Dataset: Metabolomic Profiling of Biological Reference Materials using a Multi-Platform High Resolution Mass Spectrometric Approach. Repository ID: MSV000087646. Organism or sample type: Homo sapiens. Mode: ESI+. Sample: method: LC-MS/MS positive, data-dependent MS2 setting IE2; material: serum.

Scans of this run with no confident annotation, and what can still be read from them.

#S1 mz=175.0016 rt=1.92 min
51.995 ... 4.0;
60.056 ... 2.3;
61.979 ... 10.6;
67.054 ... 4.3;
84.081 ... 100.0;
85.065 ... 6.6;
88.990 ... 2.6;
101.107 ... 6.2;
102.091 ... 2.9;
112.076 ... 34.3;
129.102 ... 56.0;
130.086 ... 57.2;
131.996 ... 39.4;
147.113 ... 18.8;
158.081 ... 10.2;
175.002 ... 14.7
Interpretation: Mass differences fit HNCO to 131.996. Formula: undetermined. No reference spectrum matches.

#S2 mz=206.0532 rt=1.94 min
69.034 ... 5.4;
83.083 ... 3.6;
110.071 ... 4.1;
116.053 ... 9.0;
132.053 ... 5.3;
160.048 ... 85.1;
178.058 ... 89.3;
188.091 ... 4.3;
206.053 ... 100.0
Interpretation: Mass differences fit CO to 178.058, CH2O2 to 160.048. [M+Na]+ of C7H9N3O3; best candidate, uncertain: 2-formamido-3-(1H-imidazol-5-yl)propanoic acid, O=CNC(Cc1cnc[nH]1)C(=O)O.
Ranked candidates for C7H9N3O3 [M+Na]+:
- 2-formamido-3-(1H-imidazol-5-yl)propanoic acid, O=CNC(Cc1cnc[nH]1)C(=O)O: 0.61
- something else: 0.39

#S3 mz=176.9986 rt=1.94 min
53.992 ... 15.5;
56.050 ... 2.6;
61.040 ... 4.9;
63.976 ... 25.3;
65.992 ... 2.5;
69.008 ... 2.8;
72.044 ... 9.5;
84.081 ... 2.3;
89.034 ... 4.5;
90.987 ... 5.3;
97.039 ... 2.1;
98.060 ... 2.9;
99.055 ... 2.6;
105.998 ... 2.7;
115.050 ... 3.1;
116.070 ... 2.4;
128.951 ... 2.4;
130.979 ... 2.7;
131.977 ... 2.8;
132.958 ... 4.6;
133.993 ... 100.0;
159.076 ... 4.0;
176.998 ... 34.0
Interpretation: Mass differences fit HNCO to 133.993. Formula: undetermined. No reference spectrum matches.

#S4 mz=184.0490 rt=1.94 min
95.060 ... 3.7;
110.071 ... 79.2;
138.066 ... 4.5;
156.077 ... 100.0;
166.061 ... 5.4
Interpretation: By mass alone: 110.071 C5H8N3+. Commonly read as 110.071 (histidine immonium), though other structures fit. Formula: undetermined. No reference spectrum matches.

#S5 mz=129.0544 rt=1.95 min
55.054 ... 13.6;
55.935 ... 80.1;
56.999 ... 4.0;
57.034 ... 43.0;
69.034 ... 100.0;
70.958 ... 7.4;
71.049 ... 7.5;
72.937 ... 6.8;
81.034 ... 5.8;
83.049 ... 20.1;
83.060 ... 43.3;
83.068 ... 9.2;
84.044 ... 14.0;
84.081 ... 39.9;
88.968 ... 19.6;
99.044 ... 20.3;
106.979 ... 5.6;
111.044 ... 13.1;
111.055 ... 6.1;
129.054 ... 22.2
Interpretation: Mass differences fit CH2O to 99.044, CH2O2 to 83.049, C2H4O2 to 69.034, C2H2O3 to 55.054. By mass alone: 83.060 C4H7N2+, 69.034 C4H5O+, 57.034 C3H5O+. Formula: undetermined. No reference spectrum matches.

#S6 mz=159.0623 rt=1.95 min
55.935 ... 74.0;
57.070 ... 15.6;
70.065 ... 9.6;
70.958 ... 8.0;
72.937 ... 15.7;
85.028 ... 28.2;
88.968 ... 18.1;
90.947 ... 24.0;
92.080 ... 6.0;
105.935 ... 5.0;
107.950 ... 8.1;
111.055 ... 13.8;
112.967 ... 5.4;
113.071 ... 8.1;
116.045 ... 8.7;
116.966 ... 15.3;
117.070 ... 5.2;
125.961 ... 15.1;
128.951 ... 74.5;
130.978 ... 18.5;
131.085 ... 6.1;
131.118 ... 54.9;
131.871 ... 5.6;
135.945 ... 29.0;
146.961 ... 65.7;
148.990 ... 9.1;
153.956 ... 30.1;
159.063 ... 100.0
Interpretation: By mass alone: 111.055 C5H7N2O+, 85.028 C4H5O2+, 57.070 C4H9+. Formula: undetermined. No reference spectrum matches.

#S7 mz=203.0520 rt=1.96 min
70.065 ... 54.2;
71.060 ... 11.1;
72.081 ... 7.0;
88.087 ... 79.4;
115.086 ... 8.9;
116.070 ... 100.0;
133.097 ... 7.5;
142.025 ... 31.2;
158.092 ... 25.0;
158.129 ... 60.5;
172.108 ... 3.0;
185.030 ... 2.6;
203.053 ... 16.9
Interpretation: By mass alone: 71.060 C3H7N2+. Formula: undetermined. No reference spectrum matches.

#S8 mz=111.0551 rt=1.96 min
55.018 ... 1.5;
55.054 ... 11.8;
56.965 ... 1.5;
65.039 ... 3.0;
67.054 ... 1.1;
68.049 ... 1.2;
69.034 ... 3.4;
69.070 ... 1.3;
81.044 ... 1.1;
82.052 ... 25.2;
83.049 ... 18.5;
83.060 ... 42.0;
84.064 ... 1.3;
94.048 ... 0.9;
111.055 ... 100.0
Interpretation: Mass differences fit CO to 83.060. Likely Imidazole-4-acetaldehyde, O=CCc1c[nH]cn1 (C5H6N2O, [M+H]+).
Ranked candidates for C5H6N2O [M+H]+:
- Imidazole-4-acetaldehyde, O=CCc1c[nH]cn1: 0.71
- 1,2-dihydropyrazine-2-carbaldehyde, O=CC1C=NC=CN1: 0.04
- something else: 0.25

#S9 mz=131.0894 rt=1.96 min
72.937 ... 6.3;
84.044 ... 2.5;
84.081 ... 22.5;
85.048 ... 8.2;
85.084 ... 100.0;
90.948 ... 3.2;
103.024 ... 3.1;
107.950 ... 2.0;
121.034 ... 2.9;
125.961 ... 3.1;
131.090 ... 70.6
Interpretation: Mass differences fit CH2O2 to 85.084. Composition C6H12NO2+; not identified further. The selected precursor is its M+1 isotope peak.

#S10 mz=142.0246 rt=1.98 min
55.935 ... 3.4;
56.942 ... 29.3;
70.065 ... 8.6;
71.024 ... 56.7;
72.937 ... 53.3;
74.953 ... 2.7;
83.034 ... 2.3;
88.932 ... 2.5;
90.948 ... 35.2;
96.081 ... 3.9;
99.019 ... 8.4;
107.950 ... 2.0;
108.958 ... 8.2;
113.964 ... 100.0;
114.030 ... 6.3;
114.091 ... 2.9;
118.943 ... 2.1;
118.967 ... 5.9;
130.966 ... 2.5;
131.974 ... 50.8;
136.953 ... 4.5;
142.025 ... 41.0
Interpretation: Likely inorganic or metal-containing ion.

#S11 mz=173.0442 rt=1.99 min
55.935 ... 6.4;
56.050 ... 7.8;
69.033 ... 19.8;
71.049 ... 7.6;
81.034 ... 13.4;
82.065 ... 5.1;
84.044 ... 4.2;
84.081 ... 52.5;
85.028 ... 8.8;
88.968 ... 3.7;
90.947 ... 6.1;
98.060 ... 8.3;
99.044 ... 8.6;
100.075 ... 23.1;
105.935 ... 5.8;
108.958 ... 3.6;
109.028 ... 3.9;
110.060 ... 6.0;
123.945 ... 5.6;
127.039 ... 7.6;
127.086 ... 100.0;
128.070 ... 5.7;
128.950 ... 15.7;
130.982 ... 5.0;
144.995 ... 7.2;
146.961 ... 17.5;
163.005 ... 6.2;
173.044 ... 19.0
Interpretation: By mass alone: 85.028 C4H5O2+, 81.034 C5H5O+, 69.033 C4H5O+. Formula: undetermined. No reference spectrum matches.

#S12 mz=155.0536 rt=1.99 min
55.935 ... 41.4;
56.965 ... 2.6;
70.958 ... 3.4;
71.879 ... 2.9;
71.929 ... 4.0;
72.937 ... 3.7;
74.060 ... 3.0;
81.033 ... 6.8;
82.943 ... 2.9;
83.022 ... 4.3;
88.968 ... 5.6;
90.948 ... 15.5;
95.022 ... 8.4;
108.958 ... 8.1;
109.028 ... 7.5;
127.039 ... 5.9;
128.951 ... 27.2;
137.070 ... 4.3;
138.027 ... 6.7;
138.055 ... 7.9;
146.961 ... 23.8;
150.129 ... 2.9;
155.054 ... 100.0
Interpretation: Mass differences fit NH3 to 138.027. Composition C3H8N4NaO2+; not identified further.

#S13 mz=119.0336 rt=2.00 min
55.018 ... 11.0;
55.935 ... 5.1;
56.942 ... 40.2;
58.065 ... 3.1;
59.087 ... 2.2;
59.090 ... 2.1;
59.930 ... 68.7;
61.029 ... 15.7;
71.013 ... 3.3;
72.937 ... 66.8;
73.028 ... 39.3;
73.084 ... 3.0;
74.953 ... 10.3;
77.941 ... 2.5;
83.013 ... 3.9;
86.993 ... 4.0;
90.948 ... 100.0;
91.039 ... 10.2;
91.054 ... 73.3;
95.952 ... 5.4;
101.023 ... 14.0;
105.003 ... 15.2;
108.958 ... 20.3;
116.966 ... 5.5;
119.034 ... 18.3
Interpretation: Mass differences fit H2O to 101.023, CO to 91.039, CH2O2 to 73.028, CH2O2 + H2O to 55.018. C4H7O4+; most likely C4H6O4 as [M+H]+. No structure assigned. Much of the strong signal is not assigned to this ion.

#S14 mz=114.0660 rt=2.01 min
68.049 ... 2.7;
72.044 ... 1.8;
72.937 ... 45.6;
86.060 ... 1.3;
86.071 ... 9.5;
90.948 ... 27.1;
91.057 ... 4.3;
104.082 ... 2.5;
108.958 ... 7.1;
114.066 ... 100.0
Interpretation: Mass differences fit CO to 86.071. Composition C4H8N3O+; not identified further. A better scan would help confirm this.

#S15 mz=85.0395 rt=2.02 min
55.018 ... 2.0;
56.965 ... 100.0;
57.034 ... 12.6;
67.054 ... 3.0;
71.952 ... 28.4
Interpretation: Composition C3H5N2O+; not identified further. Another ion of the same compound would help confirm this.

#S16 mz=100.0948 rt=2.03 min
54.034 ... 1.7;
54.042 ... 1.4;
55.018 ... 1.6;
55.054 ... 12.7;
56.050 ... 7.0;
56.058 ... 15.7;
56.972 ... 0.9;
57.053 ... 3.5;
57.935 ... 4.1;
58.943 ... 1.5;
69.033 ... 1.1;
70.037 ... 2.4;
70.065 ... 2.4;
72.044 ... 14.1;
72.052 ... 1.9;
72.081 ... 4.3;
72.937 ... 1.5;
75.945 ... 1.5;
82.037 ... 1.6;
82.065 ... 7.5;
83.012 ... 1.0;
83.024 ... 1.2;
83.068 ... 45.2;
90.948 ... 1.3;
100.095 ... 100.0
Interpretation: Mass differences fit NH3 to 83.068. Composition C5H11N2+; not identified further. The selected precursor is its M+1 isotope peak.

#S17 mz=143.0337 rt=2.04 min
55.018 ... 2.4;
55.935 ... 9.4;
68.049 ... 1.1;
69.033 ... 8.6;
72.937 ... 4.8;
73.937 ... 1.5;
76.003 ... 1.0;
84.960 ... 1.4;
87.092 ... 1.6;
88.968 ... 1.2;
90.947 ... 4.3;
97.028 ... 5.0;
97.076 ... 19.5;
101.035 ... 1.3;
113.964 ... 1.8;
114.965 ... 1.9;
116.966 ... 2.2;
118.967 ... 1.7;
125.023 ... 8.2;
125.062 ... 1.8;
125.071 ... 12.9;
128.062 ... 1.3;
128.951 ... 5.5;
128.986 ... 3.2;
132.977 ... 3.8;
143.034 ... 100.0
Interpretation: Mass differences fit H2O to 125.023, CH2O2 to 97.028, C2H2O3 to 69.033. C6H7O4+; most likely C6H6O4 as [M+H]+. No structure assigned.

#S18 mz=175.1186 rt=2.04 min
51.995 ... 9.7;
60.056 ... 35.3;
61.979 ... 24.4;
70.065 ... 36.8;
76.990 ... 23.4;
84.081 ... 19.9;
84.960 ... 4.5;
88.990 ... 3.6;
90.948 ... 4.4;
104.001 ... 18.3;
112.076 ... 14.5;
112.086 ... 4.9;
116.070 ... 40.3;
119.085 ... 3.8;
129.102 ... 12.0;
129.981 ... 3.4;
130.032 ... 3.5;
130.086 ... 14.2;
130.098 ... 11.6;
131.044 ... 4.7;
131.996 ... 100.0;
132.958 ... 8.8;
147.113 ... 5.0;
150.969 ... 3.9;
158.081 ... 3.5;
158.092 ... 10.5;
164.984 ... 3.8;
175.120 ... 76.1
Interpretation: Mass differences fit NH3 to 158.092, CH3NO to 130.098. Main product ions: 158.092 C6H12N3O2+, 130.098 C5H12N3O+, 116.070 C5H10NO2+, 112.086 C5H10N3+, 84.081 C5H10N+, 70.065 C4H8N+. Composition C6H15N4O2+; not identified further.

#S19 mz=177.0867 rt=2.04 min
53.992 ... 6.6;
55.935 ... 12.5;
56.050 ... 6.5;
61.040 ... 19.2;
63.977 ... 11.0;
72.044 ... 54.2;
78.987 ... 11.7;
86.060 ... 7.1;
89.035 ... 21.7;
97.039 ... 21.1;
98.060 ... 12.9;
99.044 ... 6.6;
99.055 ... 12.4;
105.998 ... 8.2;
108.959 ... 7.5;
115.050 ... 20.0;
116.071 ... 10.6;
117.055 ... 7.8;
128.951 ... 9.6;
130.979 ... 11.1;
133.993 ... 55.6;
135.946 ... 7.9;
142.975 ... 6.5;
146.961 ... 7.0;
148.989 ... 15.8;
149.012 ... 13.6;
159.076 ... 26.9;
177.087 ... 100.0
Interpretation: Mass differences fit H2O to 159.076. Assigned ions: 159.076 C6H11N2O3+, 89.035 C2H5N2O2+, 72.044 C3H6NO+. C6H13N2O4+; most likely C6H12N2O4 as [M+H]+. No structure assigned.
